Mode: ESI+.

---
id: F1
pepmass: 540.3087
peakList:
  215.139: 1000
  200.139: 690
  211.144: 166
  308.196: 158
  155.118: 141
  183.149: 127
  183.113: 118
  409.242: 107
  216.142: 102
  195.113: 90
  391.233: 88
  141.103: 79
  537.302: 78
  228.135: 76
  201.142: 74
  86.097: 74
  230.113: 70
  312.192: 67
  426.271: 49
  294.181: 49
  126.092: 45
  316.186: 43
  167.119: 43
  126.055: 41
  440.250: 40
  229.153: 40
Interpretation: By mass alone: 86.097 C5H12N+. Tentative formulas, best first: C27H46N3O6S+ 0.13. tR 210 s.

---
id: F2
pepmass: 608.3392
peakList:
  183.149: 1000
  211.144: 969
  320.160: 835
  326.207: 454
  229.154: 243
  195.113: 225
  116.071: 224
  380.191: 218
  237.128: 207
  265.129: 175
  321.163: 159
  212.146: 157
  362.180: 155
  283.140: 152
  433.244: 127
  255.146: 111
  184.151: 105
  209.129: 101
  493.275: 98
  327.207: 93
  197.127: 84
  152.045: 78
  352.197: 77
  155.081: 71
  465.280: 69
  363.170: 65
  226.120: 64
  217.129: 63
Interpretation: Ion C28H46N7O8+, likely [M+H]+ of C28H45N7O8; structure open. tR 213 s.
Assigned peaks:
  m/z 116.071 C5H10NO2+
  m/z 152.045 C6H6N3O2+
  m/z 155.081 C7H11N2O2+
  m/z 183.149 C10H19N2O+
  m/z 195.113 C10H15N2O2+
  m/z 209.129 C11H17N2O2+
  m/z 211.144 C11H19N2O2+
  m/z 217.129 C8H17N4O3+
  m/z 229.154 C11H21N2O3+
  m/z 363.170 C17H23N4O5+

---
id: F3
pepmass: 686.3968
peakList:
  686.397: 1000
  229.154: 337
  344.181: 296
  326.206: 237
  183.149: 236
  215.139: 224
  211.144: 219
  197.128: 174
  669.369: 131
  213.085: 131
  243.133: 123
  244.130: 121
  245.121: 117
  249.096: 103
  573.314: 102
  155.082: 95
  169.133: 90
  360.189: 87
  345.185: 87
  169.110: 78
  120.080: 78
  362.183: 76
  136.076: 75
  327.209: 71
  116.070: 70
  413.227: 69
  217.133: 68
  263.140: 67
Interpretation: [M+H]+ of C33H51N9O7; a weak lead is CCC(C)C(NC(=O)C1CCCN1C(=O)C(Cc1ccccc1)NC(=O)C1CCCN1C(=O)CNC(=O)C(N)CCCNC(=N)N)C(=O)O or something close to it. Class: Polypeptides. A better scan would help confirm this. tR 214 s.
Ranked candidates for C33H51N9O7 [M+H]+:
  CCC(C)C(NC(=O)C1CCCN1C(=O)C(Cc1ccccc1)NC(=O)C1CCCN1C(=O)CNC(=O)C(N)CCCNC(=N)N)C(=O)O: 0.65
  not listed: 0.35
Assigned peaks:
  m/z 116.070 C5H10NO2+
  m/z 120.080 C8H10N+
  m/z 136.076 C8H10NO+
  m/z 155.082 C7H11N2O2+
  m/z 169.110 C7H13N4O+
  m/z 169.133 C9H17N2O+
  m/z 183.149 C10H19N2O+
  m/z 211.144 C11H19N2O2+
  m/z 215.139 C10H19N2O3+
  m/z 217.133 C13H17N2O+
  m/z 263.140 C14H19N2O3+
  m/z 669.369 C33H49N8O7+
  m/z 686.397 C33H52N9O7+ (precursor)

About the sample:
Source given for the study: environmental samples
Mass spectrometer: maXis
Preparation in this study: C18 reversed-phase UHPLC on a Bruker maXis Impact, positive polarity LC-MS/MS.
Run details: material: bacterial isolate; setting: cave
Title: Cave Bacteria Metabolic Profiling
Keywords: Cave Bacteria
